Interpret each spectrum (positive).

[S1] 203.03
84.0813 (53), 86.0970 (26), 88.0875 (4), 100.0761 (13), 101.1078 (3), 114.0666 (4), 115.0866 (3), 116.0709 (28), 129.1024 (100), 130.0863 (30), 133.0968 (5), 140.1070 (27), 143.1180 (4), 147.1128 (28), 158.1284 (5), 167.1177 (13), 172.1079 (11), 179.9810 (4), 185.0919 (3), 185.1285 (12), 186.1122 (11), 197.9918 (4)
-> No confident formula. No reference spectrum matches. Retention time: 0.6 min.

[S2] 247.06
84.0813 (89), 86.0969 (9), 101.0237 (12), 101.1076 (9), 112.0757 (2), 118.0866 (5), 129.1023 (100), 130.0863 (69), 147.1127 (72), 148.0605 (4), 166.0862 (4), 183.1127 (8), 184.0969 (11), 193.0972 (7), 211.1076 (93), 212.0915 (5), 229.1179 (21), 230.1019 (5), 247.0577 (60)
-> Low-mass fragments fit 130.0863 C6H12NO2+, 101.0237 C4H5O3+, 86.0969 C5H12N+, 84.0813 C5H10N+. No confident formula. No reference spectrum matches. Retention time: 0.6 min.

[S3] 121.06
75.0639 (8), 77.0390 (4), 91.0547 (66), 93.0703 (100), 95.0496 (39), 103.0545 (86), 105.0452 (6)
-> No confident formula. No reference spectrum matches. Retention time: 0.6 min.

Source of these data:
Organism: Homo sapiens
Acquired on: Q Exactive
Study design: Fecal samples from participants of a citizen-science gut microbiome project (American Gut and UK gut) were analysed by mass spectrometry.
Method: Q Exactive
Material: feces
Study: AMG SeedGrant
Tags: fecal, American gut, uk gut
MassIVE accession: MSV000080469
